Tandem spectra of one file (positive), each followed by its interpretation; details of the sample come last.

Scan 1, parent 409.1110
strong (>30%): 185.0421 [C6H10NaO5+] 203.0526 [C6H12NaO6+] 247.0580 [C11H12NaO5+] 409.1108 [precursor]
medium (5-30%): 229.1200 [C13H18NaO2+]
weak (<5%): 111.0719 159.1099 207.2145 362.9851
Assignment: Tentatively Sinapoylhexoside, COc1cc(C=CC(=O)OC2OC(CO)C(O)C(O)C2O)cc(OC)c1O or a related isomer (C17H22O10, [M+Na]+). tR 3.5 min.
Candidates for C17H22O10 [M+Na]+, with the chance of each: Sinapoylhexoside, COc1cc(C=CC(=O)OC2OC(CO)C(O)C(O)C2O)cc(OC)c1O 0.12; Sinapic acid O-glucoside, COc1cc(C=CC(=O)O)cc(OC)c1OC1OC(CO)C(O)C(O)C1O 0.07; something else 0.81

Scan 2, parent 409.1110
strong (>30%): 185.0421 [C6H10NaO5+] 247.0576 [C11H12NaO5+] 409.1105 [precursor]
medium (5-30%): 363.1331
weak (<5%): 57.0351 161.1784 261.9636 364.6834
Assignment: Likely formula C17H22O10 ([M+Na]+, ion C17H22NaO10+). tR 3.6 min.
Candidates for C17H22O10 [M+Na]+, with the chance of each: COOc1ccc(C=CC(=O)OC2OC(CO)C(O)C(O)C2O)cc1OC 0.14; Sinapic acid O-glucoside, COc1cc(C=CC(=O)O)cc(OC)c1OC1OC(CO)C(O)C(O)C1O 0.05; COC(=O)CCc1cc2c(cc1OC1OC(CO)C(O)C(O)C1O)OCO2 0.04; Sinapoylhexoside, COc1cc(C=CC(=O)OC2OC(CO)C(O)C(O)C2O)cc(OC)c1O 0.03; something else 0.74

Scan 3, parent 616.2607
strong (>30%): 167.0703 [C9H11O3+] 205.0863 [C12H13O3+] 217.0860 [C13H13O3+] 383.1488 401.1591
medium (5-30%): 173.0596 [C11H9O2+] 219.1018 [C13H15O3+] 229.0853 [C14H13O3+] 235.0961 [C13H15O4+] 247.0966 [C14H15O4+] 265.1070 [C14H17O5+] 291.1026 [C19H15O3+] 323.1280 [C20H19O4+] 330.1104 [C18H18O6+•] 331.1170 [C18H19O6+] 339.1227 351.1224 371.1488
weak (<5%): 66.0031 155.0703 [C8H11O3+] 180.0864 [C6H14NO5+] 194.9539 382.8690
Assignment: Likely formula C28H38O14 ([M+NH4]+, ion C28H42NO14+). Class: Lignan glycosides. tR 3.6 min.

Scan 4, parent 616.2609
strong (>30%): 167.0704 [C9H11O3+] 205.0862 [C12H13O3+] 217.0859 [C13H13O3+] 330.1091 [C18H18O6+•] 383.1489 401.1600
medium (5-30%): 121.1170 173.0605 [C11H9O2+] 187.0751 [C12H11O2+] 219.1013 [C13H15O3+] 235.0955 247.0971 [C14H15O4+] 265.1068 [C14H17O5+] 323.1282 [C20H19O4+] 331.1178 [C18H19O6+] 337.4159 339.1222 343.1162 351.1219 368.1287 371.1484
weak (<5%): 55.9108 137.0955 [C9H13O+]
Assignment: Likely formula C28H38O14 ([M+NH4]+, ion C28H42NO14+). Class: Lignan glycosides. tR 3.5 min.

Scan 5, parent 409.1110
strong (>30%): 185.0421 [C6H10NaO5+] 247.0578 [C11H12NaO5+] 409.1102 [precursor]
medium (5-30%): 203.0533 [C6H12NaO6+] 351.1033
weak (<5%): 229.1194 [C13H18NaO2+] 247.2471 282.0722 316.6953 332.9123
Assignment: Tentatively Sinapoylhexoside, COc1cc(C=CC(=O)OC2OC(CO)C(O)C(O)C2O)cc(OC)c1O or a related isomer (C17H22O10, [M+Na]+). tR 3.5 min.
Candidates for C17H22O10 [M+Na]+, with the chance of each: Sinapoylhexoside, COc1cc(C=CC(=O)OC2OC(CO)C(O)C(O)C2O)cc(OC)c1O 0.12; Sinapic acid O-glucoside, COc1cc(C=CC(=O)O)cc(OC)c1OC1OC(CO)C(O)C(O)C1O 0.07; something else 0.81

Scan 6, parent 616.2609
strong (>30%): 167.0704 [C9H11O3+] 205.0860 [C12H13O3+] 217.0859 [C13H13O3+] 383.1487 401.1595
medium (5-30%): 173.0598 [C11H9O2+] 187.0759 [C12H11O2+] 213.9077 219.1016 [C13H15O3+] 229.0879 235.0964 [C13H15O4+] 247.0967 [C14H15O4+] 251.2741 [C18H35+] 265.1066 [C14H17O5+] 287.0651 299.0910 [C17H15O5+] 323.1291 [C20H19O4+] 330.1093 [C18H18O6+•] 339.1219 343.1225 351.1242 371.1486
weak (<5%): 73.8892
Assignment: Likely formula C28H38O14 ([M+NH4]+, ion C28H42NO14+). Class: Lignan glycosides. tR 3.6 min.

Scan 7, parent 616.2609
strong (>30%): 167.0702 [C9H11O3+] 205.0860 [C12H13O3+] 217.0855 [C13H13O3+] 383.1487 401.1589
medium (5-30%): 173.0600 [C11H9O2+] 187.0754 [C12H11O2+] 215.0702 [C13H11O3+] 219.1017 [C13H15O3+] 235.0968 [C13H15O4+] 247.0963 [C14H15O4+] 265.1069 [C14H17O5+] 323.1284 [C20H19O4+] 330.1096 [C18H18O6+•] 339.1226 351.1220 368.1242 371.1478
weak (<5%): 95.0427 155.0704 [C8H11O3+] 205.0138 228.8318 229.0847 307.0981 319.0953 326.6704 331.1200 616.2586 [precursor]
Assignment: Likely formula C28H38O14 ([M+NH4]+, ion C28H42NO14+). Class: Lignan glycosides. tR 3.6 min.

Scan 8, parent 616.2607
strong (>30%): 167.0703 [C9H11O3+] 217.0861 [C13H13O3+] 383.1489 401.1594
medium (5-30%): 173.0603 [C11H9O2+] 187.0752 [C12H11O2+] 205.0861 [C12H13O3+] 219.1021 [C13H15O3+] 235.0959 [C13H15O4+] 247.0964 [C14H15O4+] 265.1079 [C14H17O5+] 323.1276 [C20H19O4+] 330.1109 [C18H18O6+•] 331.1186 [C18H19O6+] 339.1224 351.1220 371.1486
weak (<5%): 229.0863 [C14H13O3+] 291.1017 [C19H15O3+] 319.0945 368.1261
Assignment: Likely formula C28H38O14 ([M+NH4]+, ion C28H42NO14+). Class: Lignan glycosides. tR 3.6 min.

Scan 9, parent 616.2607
strong (>30%): 167.0702 [C9H11O3+] 205.0862 [C12H13O3+] 217.0862 [C13H13O3+] 330.1104 [C18H18O6+•] 383.1483 401.1591
medium (5-30%): 82.8662 173.0598 [C11H9O2+] 183.0650 [C9H11O4+] 187.0751 [C12H11O2+] 193.0860 [C11H13O3+] 219.1022 [C13H15O3+] 229.0872 235.0960 [C13H15O4+] 247.0961 [C14H15O4+] 265.1071 [C14H17O5+] 323.1272 [C20H19O4+] 331.1167 335.1961 339.1238 343.1227 351.1201 371.1470
weak (<5%): 152.0562 [C4H10NO5+] 177.0981
Assignment: Likely formula C28H38O14 ([M+NH4]+, ion C28H42NO14+). Class: Lignan glycosides. tR 3.5 min.

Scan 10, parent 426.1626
strong (>30%): 136.0619 [C5H6N5+] 178.0500 [C9H8NO3+]
medium (5-30%): 159.0650 [C7H11O4+] 291.1080 [C12H19O8+] 426.1670 [precursor]
weak (<5%): 113.0600 [C6H9O2+]
Assignment: Likely formula C17H23N5O8 ([M+H]+, ion C17H24N5O8+). tR 3.5 min.

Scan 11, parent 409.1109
strong (>30%): 185.0421 [C6H10NaO5+] 247.0573 [C11H12NaO5+] 409.1117 [precursor]
weak (<5%): 125.0963 [C8H13O+] 175.7975 203.0525 [C6H12NaO6+] 229.1195 [C13H18NaO2+]
Assignment: Tentatively Sinapoylhexoside, COc1cc(C=CC(=O)OC2OC(CO)C(O)C(O)C2O)cc(OC)c1O or a related isomer (C17H22O10, [M+Na]+). tR 3.6 min.
Candidates for C17H22O10 [M+Na]+, with the chance of each: Sinapoylhexoside, COc1cc(C=CC(=O)OC2OC(CO)C(O)C(O)C2O)cc(OC)c1O 0.13; Sinapic acid O-glucoside, COc1cc(C=CC(=O)O)cc(OC)c1OC1OC(CO)C(O)C(O)C1O 0.07; something else 0.80

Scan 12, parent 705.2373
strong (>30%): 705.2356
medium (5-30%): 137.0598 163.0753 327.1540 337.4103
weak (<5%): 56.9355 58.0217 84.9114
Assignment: Ion formula C32H42NaO16+; adduct and structure open. This ion alone may not settle the call. tR 3.6 min.

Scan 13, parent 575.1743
strong (>30%): 413.1205 [C20H22NaO8+] 575.1733 [precursor]
medium (5-30%): 185.0422 [C6H10NaO5+]
Assignment: Likely formula C26H32O13 ([M+Na]+, ion C26H32NaO13+). tR 3.5 min.

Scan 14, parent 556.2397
strong (>30%): 119.0494 [C8H7O+] 123.0443 [C7H7O2+] 137.0597 [C8H9O2+] 273.0758 [C15H13O5+]
medium (5-30%): 107.0495 [C7H7O+] 131.0492 [C9H7O+] 133.0654 [C9H9O+] 139.0389 [C7H7O3+] 147.0439 [C9H7O2+] 151.0390 [C8H7O3+] 151.0754 [C9H11O2+] 161.0599 [C10H9O2+] 163.0751 [C10H11O2+] 175.0754 [C11H11O2+] 179.0697 [C10H11O3+] 187.0755 [C12H11O2+] 189.0915 [C12H13O2+] 205.0863 [C12H13O3+] 219.1016 [C13H15O3+] 243.0653 [C14H11O4+] 245.0806 [C14H13O4+] 255.0649 [C15H11O4+] 273.1046 279.1028 [C18H15O3+] 291.1021 [C19H15O3+] 311.1285 323.1283 341.1371
Assignment: Tentatively COc1cc(C(OC2OC(CO)C(O)C(O)C2O)C(CO)Oc2ccc(C=CCO)cc2OC)ccc1O or a related isomer (C26H34O12, [M+NH4]+). tR 3.5 min.

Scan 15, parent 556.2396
strong (>30%): 119.0494 [C8H7O+] 137.0598 [C8H9O2+] 161.0598 [C10H9O2+] 163.0751 [C10H11O2+] 273.0756 [C15H13O5+]
medium (5-30%): 123.0442 [C7H7O2+] 131.0491 [C9H7O+] 139.0392 [C7H7O3+] 147.0440 [C9H7O2+] 151.0391 [C8H7O3+] 151.0757 [C9H11O2+] 175.0755 [C11H11O2+] 179.0704 [C10H11O3+] 187.0752 [C12H11O2+] 189.0911 [C12H13O2+] 205.0854 [C12H13O3+] 217.0864 [C13H13O3+] 219.1017 [C13H15O3+] 243.0670 245.0815 [C14H13O4+] 255.0654 [C15H11O4+] 279.1018 [C18H15O3+] 291.1000 311.1277 323.1277 341.1017 341.1387
weak (<5%): 329.1385 [C19H21O5+]
Assignment: Tentatively COc1cc(C(OC2OC(CO)C(O)C(O)C2O)C(CO)Oc2ccc(C=CCO)cc2OC)ccc1O or a related isomer (C26H34O12, [M+NH4]+). tR 3.6 min.

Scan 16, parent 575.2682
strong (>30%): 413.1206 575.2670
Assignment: Ion formula probably C25H44NaO13+. This ion alone may not settle the call. tR 3.5 min.

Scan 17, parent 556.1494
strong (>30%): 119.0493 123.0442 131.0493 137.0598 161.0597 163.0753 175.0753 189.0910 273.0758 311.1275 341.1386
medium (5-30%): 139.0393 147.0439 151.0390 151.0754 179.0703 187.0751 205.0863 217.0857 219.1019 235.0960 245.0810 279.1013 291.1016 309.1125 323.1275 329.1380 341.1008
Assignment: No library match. Tentative formulas, best first: C24H30NO12S+ (score 0.12, explains 100%). Low-mass fragments fit 151.0754 C9H11O2+, 139.0393 C7H7O3+, 137.0598 C8H9O2+, 123.0442 C7H7O2+. tR 3.6 min.

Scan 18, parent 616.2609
strong (>30%): 167.0703 [C9H11O3+] 205.0859 [C12H13O3+] 217.0863 [C13H13O3+] 330.1096 [C18H18O6+•] 383.1487 401.1581
medium (5-30%): 125.0217 173.0598 [C11H9O2+] 187.0764 [C12H11O2+] 219.1024 [C13H15O3+] 235.0965 [C13H15O4+] 247.0965 [C14H15O4+] 265.1081 [C14H17O5+] 269.9971 319.0957 323.1258 331.1169 339.1246 351.1235 371.1493
weak (<5%): 60.0536 60.9840 66.0562
Assignment: Likely formula C28H38O14 ([M+NH4]+, ion C28H42NO14+). Class: Lignan glycosides. tR 3.5 min.

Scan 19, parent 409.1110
strong (>30%): 185.0421 [C6H10NaO5+] 203.0526 [C6H12NaO6+] 247.0575 [C11H12NaO5+] 409.1111 [precursor]
medium (5-30%): 229.1199 [C13H18NaO2+]
weak (<5%): 265.0688 [C11H14NaO6+] 302.1495 316.3690 348.2119 351.1055 406.2057
Assignment: Tentatively Sinapoylhexoside, COc1cc(C=CC(=O)OC2OC(CO)C(O)C(O)C2O)cc(OC)c1O or a related isomer (C17H22O10, [M+Na]+). tR 3.5 min.
Candidates for C17H22O10 [M+Na]+, with the chance of each: Sinapoylhexoside, COc1cc(C=CC(=O)OC2OC(CO)C(O)C(O)C2O)cc(OC)c1O 0.12; Sinapic acid O-glucoside, COc1cc(C=CC(=O)O)cc(OC)c1OC1OC(CO)C(O)C(O)C1O 0.07; something else 0.81

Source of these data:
Sample origin: Asplenium musifolium
MS platform: Orbitrap Fusion
Material: leaf
Setting: botanical garden, adult live plants
Study: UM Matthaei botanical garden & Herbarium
